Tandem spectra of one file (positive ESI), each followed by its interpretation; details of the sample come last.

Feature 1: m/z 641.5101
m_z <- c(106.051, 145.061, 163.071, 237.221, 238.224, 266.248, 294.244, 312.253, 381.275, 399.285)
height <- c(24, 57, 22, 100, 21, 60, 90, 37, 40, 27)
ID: C36H69N2O7+; most likely C36H68N2O7 as [M+H]+. No structure assigned. Class: Carboxylic acids and derivatives. RT = 609 s.
Fragment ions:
- 399.285 C21H39N2O5+
- 381.275 C21H37N2O4+
- 312.253 C18H34NO3+
- 294.244 C18H32NO2+
- 266.248 C17H32NO+
- 237.221 C16H29O+
- 163.071 C5H11N2O4+
- 145.061 C5H9N2O3+
- 106.051 C6H6N2+•
Chance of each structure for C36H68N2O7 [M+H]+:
- 21% Topostin D (D640), CCCCCCCCCCCCCC(CC(=O)NCC(=O)NC(CO)C(=O)O)OC(=O)CCCCCCCCCCCC(C)C
- 20% CC(C)CCCCCCCCCCCC(=O)OC(CCCCCCCCCCC(C)C)CC(=O)NCC(=O)NC(CO)C(=O)O
- 13% NAGlySer 15:0/16:0, CCCCCCCCCCCCCCC(=O)OC(CCCCCCCC)CCCCCCC(=O)NCC(=O)NC(CO)C(=O)O
- 46% something else

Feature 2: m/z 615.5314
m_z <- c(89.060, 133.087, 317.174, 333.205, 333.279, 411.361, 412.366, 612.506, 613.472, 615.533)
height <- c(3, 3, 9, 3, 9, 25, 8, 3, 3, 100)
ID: Tentatively 14-[(Z)-octadec-9-enoyl]oxyicosanoic acid, CCCCCCCCC=CCCCCCCCC(=O)OC(CCCCCC)CCCCCCCCCCCCC(=O)O or a related isomer (C38H72O4, [M+Na]+). Class: Fatty Acyls. A better scan would help confirm this. RT = 621 s.
Fragment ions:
- 615.533 C38H72NaO4+ precursor
- 411.361 C27H48NaO+
- 333.279 C22H37O2+
Chance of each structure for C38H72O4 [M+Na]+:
- 5% 14-[(Z)-octadec-9-enoyl]oxyicosanoic acid, CCCCCCCCC=CCCCCCCCC(=O)OC(CCCCCC)CCCCCCCCCCCCC(=O)O
- 5% 12-[(Z)-icos-11-enoyl]oxyoctadecanoic acid, CCCCCCCCC=CCCCCCCCCCC(=O)OC(CCCCCC)CCCCCCCCCCC(=O)O
- 4% 9-[(Z)-icos-11-enoyl]oxyoctadecanoic acid, CCCCCCCCC=CCCCCCCCCCC(=O)OC(CCCCCCCCC)CCCCCCCC(=O)O
- 3% 12-[(Z)-octadec-9-enoyl]oxyicosanoic acid, CCCCCCCCC=CCCCCCCCC(=O)OC(CCCCCCCC)CCCCCCCCCCC(=O)O
- 3% 5-[(Z)-octadec-9-enoyl]oxyicosanoic acid, CCCCCCCCC=CCCCCCCCC(=O)OC(CCCCCCCCCCCCCCC)CCCC(=O)O
- 80% something else

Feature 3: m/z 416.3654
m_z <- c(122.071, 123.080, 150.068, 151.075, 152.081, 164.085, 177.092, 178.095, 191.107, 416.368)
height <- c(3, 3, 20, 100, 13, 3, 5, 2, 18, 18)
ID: Tentative formulas, best first: C24H51NO2P+, score 0.12. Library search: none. RT = 624 s

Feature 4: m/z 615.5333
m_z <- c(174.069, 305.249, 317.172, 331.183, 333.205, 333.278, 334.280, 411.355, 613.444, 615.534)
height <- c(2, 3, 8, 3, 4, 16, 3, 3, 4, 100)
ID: Ion formula C38H72NaO4+; adduct and structure open. A better scan would help confirm this. RT = 625 s

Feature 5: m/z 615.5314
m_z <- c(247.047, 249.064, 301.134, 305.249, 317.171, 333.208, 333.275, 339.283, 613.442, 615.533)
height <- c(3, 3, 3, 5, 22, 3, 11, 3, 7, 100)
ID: Ion formula C38H72NaO4+; adduct and structure open. RT = 626 s

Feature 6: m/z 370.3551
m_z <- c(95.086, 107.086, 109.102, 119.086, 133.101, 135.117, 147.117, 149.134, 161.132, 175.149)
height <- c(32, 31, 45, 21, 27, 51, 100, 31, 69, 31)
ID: Best ion formula, uncertain: C27H45+. What was isolated is the M+1 isotope of that ion. RT = 629 s

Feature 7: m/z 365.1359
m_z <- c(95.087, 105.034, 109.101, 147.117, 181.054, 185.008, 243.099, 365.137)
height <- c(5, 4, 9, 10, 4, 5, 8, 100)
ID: Best ion formula, uncertain: C20H22NaO5+. A better scan would help confirm this. RT = 630 s.
Fragment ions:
- 365.137 C20H22NaO5+ precursor
- 243.099 C13H16NaO3+
- 147.117 C11H15+
- 109.101 C8H13+
- 105.034 C7H5O+
- 95.087 C7H11+

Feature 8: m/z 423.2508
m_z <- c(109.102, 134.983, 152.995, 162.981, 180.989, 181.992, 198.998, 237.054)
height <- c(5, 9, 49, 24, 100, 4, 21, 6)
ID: [M+H]+ of C20H39O7P; best candidate, uncertain: dibutyl 2-dibutoxyphosphorylbutanedioate, CCCCOC(=O)CC(C(=O)OCCCC)P(=O)(OCCCC)OCCCC. RT = 631 s.
Fragment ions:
- 237.054 C8H14O6P+
- 180.989 C4H6O6P+
- 152.995 C3H6O5P+
- 134.983 C3H4O4P+
- 109.102 C8H13+
Chance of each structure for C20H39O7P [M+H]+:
- 64% dibutyl 2-dibutoxyphosphorylbutanedioate, CCCCOC(=O)CC(C(=O)OCCCC)P(=O)(OCCCC)OCCCC
- 36% something else

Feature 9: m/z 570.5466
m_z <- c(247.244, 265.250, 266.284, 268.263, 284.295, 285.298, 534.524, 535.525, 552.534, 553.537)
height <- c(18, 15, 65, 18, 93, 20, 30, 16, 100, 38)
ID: Tentatively the lipid Cer 35:0;O3 (C35H71NO4, [M+H]+). RT = 634 s.
Fragment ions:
- 552.534 C35H70NO3+ (loss of H2O)
- 534.524 C35H68NO2+ (loss of 2 H2O)
- 284.295 C18H38NO+
- 268.263 C17H34NO+
- 266.284 C18H36N+
- 247.244 C18H31+

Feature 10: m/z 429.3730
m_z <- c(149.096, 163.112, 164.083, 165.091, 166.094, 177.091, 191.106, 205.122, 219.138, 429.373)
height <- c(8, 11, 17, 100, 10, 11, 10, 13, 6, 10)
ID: C29H49O2+; most likely C29H48O2 as [M+H]+. No structure assigned. Class: Prenol lipids. RT = 637 s.
Fragment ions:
- 429.373 C29H49O2+ precursor
- 219.138 C14H19O2+
- 205.122 C13H17O2+
- 191.106 C12H15O2+
- 177.091 C11H13O2+
- 165.091 C10H13O2+
- 164.083 C10H12O2+•
- 163.112 C11H15O+
- 149.096 C10H13O+
Chance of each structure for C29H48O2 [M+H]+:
- 30% C=C(C)CCCC(C)CCCC(C)CCCC1(C)CCc2c(C)c(O)c(C)c(C)c2O1
- 3% C=C(C)C(CCC(C)CCCC(C)C)CCC1(C)CCc2c(C)c(O)c(C)c(C)c2O1
- 67% something else

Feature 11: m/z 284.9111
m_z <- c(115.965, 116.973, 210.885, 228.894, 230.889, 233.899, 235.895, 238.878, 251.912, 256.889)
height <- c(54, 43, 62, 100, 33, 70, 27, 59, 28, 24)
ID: Likely inorganic or metal-containing ion. RT = 646 s

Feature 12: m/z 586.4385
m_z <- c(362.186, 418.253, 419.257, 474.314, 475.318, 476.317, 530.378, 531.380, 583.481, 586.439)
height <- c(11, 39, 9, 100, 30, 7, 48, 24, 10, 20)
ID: C36H61NO3P+; most likely C36H60NO3P as [M+H]+. No structure assigned. Class: Benzene and substituted derivatives. RT = 647 s.
Fragment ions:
- 586.439 C36H61NO3P+ precursor
- 530.378 C32H53NO3P+ (loss of C4H8)
- 474.314 C28H45NO3P+
- 418.253 C24H37NO3P+
- 362.186 C20H29NO3P+
Chance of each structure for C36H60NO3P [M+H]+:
- 11% CCCCN(CCCC)P(=O)(Oc1ccc(C(C)(C)C)cc1C(C)(C)C)Oc1ccc(C(C)(C)C)cc1C(C)(C)C (in silico)
- 3% CC(C)(C)c1cc(C(C)(C)C)c(OP(N)(=O)Oc2c(C(C)(C)C)cc(C(C)(C)C)cc2C(C)(C)C)c(C(C)(C)C)c1 (in silico)
- 86% something else

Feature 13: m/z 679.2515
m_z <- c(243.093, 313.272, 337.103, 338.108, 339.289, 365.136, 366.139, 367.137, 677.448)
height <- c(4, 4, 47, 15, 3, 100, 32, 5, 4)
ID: Tentative formulas, best first: C33H44O13P+, score 0.18. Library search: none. RT = 671 s

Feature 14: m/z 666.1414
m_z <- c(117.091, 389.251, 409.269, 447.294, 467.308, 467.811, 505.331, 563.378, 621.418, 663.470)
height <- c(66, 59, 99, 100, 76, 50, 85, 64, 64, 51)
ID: No formula scored well. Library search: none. RT = 675 s

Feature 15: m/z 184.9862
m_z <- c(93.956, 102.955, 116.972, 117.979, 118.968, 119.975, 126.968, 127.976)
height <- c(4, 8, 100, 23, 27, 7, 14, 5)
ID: Likely inorganic or metal-containing ion. RT = 701 s

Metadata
Organism or sample type: Homo sapiens
Instrument: maXis
Study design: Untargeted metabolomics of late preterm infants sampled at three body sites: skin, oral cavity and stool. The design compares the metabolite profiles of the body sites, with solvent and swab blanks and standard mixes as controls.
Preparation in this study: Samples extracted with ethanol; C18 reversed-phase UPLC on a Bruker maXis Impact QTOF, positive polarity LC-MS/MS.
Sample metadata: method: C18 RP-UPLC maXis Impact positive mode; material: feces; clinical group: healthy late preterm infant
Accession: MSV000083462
